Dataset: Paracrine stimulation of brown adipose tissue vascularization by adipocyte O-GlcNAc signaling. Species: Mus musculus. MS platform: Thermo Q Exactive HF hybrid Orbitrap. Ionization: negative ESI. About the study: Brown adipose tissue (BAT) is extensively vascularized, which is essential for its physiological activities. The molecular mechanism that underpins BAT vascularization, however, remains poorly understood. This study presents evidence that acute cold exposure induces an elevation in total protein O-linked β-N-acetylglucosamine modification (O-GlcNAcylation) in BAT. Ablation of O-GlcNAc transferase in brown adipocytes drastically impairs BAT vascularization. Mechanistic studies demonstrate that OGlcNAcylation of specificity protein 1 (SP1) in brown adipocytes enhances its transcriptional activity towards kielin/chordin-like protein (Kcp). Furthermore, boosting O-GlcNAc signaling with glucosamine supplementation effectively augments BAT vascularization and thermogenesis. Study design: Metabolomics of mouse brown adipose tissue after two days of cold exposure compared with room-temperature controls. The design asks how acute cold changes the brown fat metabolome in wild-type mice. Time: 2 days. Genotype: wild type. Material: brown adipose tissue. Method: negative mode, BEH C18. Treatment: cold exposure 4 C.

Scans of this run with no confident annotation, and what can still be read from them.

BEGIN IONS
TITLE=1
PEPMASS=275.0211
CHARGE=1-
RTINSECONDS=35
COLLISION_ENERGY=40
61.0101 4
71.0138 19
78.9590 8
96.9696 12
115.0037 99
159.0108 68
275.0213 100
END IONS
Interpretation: No confident formula. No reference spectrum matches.

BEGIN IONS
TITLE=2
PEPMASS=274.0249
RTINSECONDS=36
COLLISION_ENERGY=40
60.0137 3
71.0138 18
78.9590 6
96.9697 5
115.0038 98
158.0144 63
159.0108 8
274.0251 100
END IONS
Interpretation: Candidate ion formulas, none certain: C6H14NO7P2- (92% of fragment height); C7H14ClNO6P- (92% of fragment height). If C6H14NO7P2-: assigned ions: 158.0144 C2H10NO3P2-, 115.0038 C4H3O4-, 96.9697 H2O4P-, 78.9590 O3P-, 71.0138 C3H3O2-. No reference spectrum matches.

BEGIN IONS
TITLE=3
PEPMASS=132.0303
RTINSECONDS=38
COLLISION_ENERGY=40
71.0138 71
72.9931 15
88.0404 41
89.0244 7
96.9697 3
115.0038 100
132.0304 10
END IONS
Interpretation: Likely Aspartic acid, NC(CC(=O)O)C(=O)O (C4H7NO4, [M-H]-). This scan alone may not settle the call.
Annotated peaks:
  71.0138 C3H3O2-
  72.9931 C2HO3-
  88.0404 C3H6NO2-
  89.0244 C3H5O3-
  115.0038 C4H3O4-
  132.0304 C4H6NO4- (precursor)
Possible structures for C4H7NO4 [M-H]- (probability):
  Aspartic acid, NC(CC(=O)O)C(=O)O: 86%
  something else: 14%

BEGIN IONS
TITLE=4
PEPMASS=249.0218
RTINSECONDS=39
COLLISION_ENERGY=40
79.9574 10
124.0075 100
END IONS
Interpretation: Tentative composition C4H13N2O6S2-.
Annotated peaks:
  124.0075 C2H6NO3S-

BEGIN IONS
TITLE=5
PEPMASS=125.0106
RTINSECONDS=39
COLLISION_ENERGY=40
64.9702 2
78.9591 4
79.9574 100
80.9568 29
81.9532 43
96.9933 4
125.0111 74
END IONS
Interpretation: [M-H]- of C2H7NO3S: Taurine, NCCS(=O)(=O)O. What was isolated is the M+1 isotope of that ion.

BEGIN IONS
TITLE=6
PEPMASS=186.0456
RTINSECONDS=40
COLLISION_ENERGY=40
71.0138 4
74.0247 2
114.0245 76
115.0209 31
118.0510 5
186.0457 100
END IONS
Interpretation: No confident formula. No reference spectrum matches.

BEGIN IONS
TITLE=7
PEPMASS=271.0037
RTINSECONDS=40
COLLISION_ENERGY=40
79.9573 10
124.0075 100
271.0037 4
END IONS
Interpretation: Tentative composition C4H12N2NaO6S2-. Another ion of the same compound would help confirm this.
Annotated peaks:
  124.0075 C2H6NO3S-
  271.0037 C4H12N2NaO6S2- (precursor)

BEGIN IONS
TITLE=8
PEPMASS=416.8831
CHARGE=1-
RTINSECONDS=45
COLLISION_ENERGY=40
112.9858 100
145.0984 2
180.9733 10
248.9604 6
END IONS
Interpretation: Reads as salt cluster ion (C6H6O12Na3K2-).

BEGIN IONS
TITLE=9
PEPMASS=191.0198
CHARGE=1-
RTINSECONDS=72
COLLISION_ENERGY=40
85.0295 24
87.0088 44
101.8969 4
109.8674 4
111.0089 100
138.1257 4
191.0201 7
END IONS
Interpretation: [M-H]- of C6H8O7; probably Citric acid, O=C(O)CC(O)(CC(=O)O)C(=O)O or a near isomer. Likely class: Carboxylic acids and derivatives.
Annotated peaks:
  85.0295 C4H5O2-
  87.0088 C3H3O3-
  111.0089 C5H3O3-
  191.0201 C6H7O7- (precursor)
Possible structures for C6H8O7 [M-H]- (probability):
  Citric acid, O=C(O)CC(O)(CC(=O)O)C(=O)O: 47%
  something else: 53%

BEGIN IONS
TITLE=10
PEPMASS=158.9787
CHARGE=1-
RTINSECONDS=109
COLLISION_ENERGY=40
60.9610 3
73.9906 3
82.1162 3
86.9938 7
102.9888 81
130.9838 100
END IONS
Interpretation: Reads as magnesium adduct ion (MgC3H3O6-). This scan alone may not settle the call.

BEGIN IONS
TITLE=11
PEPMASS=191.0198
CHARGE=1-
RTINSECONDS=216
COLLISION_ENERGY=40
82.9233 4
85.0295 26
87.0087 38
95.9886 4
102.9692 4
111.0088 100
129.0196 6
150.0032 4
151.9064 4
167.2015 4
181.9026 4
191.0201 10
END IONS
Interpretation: [M-H]- of C6H8O7; probably Citric acid, O=C(O)CC(O)(CC(=O)O)C(=O)O or a near isomer.
Annotated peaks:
  85.0295 C4H5O2-
  87.0087 C3H3O3-
  111.0088 C5H3O3-
  129.0196 C5H5O4-
  191.0201 C6H7O7- (precursor)
Possible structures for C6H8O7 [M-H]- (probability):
  Citric acid, O=C(O)CC(O)(CC(=O)O)C(=O)O: 46%
  something else: 54%

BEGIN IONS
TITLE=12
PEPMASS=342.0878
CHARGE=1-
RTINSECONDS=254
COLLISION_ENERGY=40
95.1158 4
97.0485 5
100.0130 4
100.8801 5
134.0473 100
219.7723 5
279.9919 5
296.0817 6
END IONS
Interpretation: Tentative composition C12H16N5O5S-. Likely class: 5'-deoxyribonucleosides.
Annotated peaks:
  134.0473 C5H4N5-
  296.0817 C11H14N5O3S-

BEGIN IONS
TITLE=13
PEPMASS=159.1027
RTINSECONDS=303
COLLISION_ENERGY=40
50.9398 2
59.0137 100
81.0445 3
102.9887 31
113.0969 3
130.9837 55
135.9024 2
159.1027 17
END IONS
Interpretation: Ion C8H15O3-, likely [M-H]- of C8H16O3; structure open.
Annotated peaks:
  59.0137 C2H3O2-
  159.1027 C8H15O3- (precursor)
Possible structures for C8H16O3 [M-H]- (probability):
  3-Hydroxyoctanoic acid, CCCCCC(O)CC(=O)O: 29%
  3-hydroxy-isoheptanoic acid, CC(C)CCC(O)CC(=O)O: 12%
  something else: 59%

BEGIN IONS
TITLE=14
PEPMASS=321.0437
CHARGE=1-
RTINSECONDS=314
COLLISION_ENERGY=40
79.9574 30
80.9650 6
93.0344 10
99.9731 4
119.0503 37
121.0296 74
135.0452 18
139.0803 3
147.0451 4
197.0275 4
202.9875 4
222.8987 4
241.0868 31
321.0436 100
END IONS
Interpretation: [M-H]- of C15H14O6S; a weak lead is O=S(=O)(O)Oc1ccc(C2COc3cc(O)ccc3C2)cc1 or something close to it.
Annotated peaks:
  80.9650 HO3S-
  93.0344 C6H5O-
  119.0503 C8H7O-
  121.0296 C7H5O2-
  135.0452 C8H7O2-
  147.0451 C9H7O2-
  197.0275 C9H9O3S-
  241.0868 C15H13O3-
  321.0436 C15H13O6S- (precursor)
Possible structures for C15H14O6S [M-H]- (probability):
  O=S(=O)(O)Oc1ccc(C2COc3cc(O)ccc3C2)cc1: 29%
  O=S(=O)(O)Oc1ccc(C2CCc3ccc(O)cc3O2)cc1 (in silico): 3%
  something else: 68%

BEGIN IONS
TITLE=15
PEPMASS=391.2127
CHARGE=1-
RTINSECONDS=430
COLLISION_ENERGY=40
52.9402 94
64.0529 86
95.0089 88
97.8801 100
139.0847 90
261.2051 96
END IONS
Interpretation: Tentative composition C22H31O6-. Much of the strong signal is not assigned to this ion.

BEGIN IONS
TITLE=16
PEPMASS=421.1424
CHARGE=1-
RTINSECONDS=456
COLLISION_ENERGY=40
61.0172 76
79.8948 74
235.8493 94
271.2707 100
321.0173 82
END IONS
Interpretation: Tentative composition C22H26ClO6-. Much of the strong signal is not assigned to this ion.

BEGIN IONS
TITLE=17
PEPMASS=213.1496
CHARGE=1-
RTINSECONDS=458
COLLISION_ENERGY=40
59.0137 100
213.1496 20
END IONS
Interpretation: Composition C12H21O3-; not identified further. This scan alone may not settle the call.
Annotated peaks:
  59.0137 C2H3O2-
  213.1496 C12H21O3- (precursor)

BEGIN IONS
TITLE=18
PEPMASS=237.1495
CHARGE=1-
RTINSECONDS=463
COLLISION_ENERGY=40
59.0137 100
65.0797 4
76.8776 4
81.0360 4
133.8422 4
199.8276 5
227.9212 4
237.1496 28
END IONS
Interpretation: Ion C14H21O3-, likely [M-H]- of C14H22O3; structure open.
Annotated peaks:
  59.0137 C2H3O2-
  237.1496 C14H21O3- (precursor)

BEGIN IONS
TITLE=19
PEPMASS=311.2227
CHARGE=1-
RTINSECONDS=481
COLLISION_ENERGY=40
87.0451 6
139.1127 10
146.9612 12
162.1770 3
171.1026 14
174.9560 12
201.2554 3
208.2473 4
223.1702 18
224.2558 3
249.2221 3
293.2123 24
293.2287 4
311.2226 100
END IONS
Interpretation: Ion C18H31O4-, likely [M-H]- of C18H32O4; structure open.
Annotated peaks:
  87.0451 C4H7O2-
  139.1127 C9H15O-
  171.1026 C9H15O3-
  223.1702 C14H23O2-
  249.2221 C17H29O-
  293.2123 C18H29O3-
  311.2226 C18H31O4- (precursor)

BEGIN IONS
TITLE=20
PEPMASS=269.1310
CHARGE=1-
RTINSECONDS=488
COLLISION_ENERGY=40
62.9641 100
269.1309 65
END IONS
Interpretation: Tentative composition C14H22O3P-. Likely class: Benzene and substituted derivatives.

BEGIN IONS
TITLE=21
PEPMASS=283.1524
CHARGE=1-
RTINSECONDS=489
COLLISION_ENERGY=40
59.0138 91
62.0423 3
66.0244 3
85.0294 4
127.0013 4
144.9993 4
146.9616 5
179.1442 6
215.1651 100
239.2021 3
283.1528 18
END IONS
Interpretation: [M-H+HCOONa]- of C12H24O3; a weak lead is 3-hydroxylauric acid, CCCCCCCCCC(O)CC(=O)O or something close to it. Another ion of the same compound would help confirm this.
Annotated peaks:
  59.0138 C2H3O2-
  127.0013 C3H4NaO4-
  179.1442 C12H19O-
  215.1651 C12H23O3-
  283.1528 C13H24NaO5- (precursor)

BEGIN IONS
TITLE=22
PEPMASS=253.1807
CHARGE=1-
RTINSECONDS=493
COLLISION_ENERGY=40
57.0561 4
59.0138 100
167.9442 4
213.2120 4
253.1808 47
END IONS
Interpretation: Ion C15H25O3-, likely [M-H]- of C15H26O3; structure open.
Annotated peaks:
  59.0138 C2H3O2-
  253.1808 C15H25O3- (precursor)

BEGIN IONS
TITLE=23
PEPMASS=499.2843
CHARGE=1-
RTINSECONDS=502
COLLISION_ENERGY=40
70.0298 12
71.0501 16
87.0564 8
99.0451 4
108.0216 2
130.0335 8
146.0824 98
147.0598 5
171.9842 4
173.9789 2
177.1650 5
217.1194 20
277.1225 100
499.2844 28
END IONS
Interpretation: Candidate ion formulas, none certain: C25H43N2O6S- (88% of fragment height). If right, neutral C25H44N2O6S, [M-H]-. If C25H43N2O6S-: fragments: 277.1225 C11H21N2O4S-, 217.1194 C9H17N2O4-, 177.1650 C13H21-, 147.0598 C5H11N2OS-, 146.0824 C6H12NO3-, 130.0335 C5H8NOS-, 99.0451 C5H7O2-, 87.0564 C3H7N2O-, 71.0501 C4H7O-, 70.0298 C3H4NO-. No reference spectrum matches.

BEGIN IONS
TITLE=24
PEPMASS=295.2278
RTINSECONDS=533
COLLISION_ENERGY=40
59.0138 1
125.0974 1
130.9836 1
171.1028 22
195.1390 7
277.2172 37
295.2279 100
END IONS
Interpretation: A weak lead: FA 18:2;O, C18H32O3, [M-H]-.
Annotated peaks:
  171.1028 C9H15O3-
  195.1390 C12H19O2-
  277.2172 C18H29O2-
  295.2279 C18H31O3- (precursor)

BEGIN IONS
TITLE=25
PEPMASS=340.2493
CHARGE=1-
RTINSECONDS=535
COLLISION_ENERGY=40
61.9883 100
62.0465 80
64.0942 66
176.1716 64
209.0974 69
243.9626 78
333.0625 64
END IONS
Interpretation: Tentative composition C19H34NO4-. Much of the strong signal is not assigned to this ion.

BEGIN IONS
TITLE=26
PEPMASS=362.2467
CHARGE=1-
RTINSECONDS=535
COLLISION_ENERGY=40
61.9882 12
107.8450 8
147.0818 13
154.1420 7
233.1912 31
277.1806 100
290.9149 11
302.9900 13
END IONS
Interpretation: Candidate ion formulas, none certain: C18H37NO4P- (65% of fragment height); C19H37ClNO3- (65% of fragment height). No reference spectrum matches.

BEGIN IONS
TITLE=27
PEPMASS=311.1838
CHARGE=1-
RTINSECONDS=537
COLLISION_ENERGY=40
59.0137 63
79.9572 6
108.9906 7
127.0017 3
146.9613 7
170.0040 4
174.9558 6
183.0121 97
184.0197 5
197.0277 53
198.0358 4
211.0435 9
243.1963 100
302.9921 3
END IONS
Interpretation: Ion C15H28NaO5-, likely [M-H+HCOONa]- of C14H28O3; structure open. Another ion of the same compound would help confirm this. The spectrum may be mixed.
Annotated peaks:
  59.0137 C2H3O2-
  108.9906 C3H2NaO3-
  243.1963 C14H27O3-

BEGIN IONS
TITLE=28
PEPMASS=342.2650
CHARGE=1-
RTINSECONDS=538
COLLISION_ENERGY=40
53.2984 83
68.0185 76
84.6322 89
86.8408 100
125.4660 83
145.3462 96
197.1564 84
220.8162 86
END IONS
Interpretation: Tentative composition C19H36NO4-. Much of the strong signal is not assigned to this ion.

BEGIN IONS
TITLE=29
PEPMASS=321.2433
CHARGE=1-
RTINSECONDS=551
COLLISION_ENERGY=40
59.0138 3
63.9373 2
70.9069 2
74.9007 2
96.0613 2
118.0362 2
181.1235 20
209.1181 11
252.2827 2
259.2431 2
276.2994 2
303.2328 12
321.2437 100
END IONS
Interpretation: A weak lead: FA 20:3;O, C20H34O3, [M-H]-.
Annotated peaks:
  59.0138 C2H3O2-
  181.1235 C11H17O2-
  209.1181 C12H17O3-
  259.2431 C19H31-
  303.2328 C20H31O2-
  321.2437 C20H33O3- (precursor)
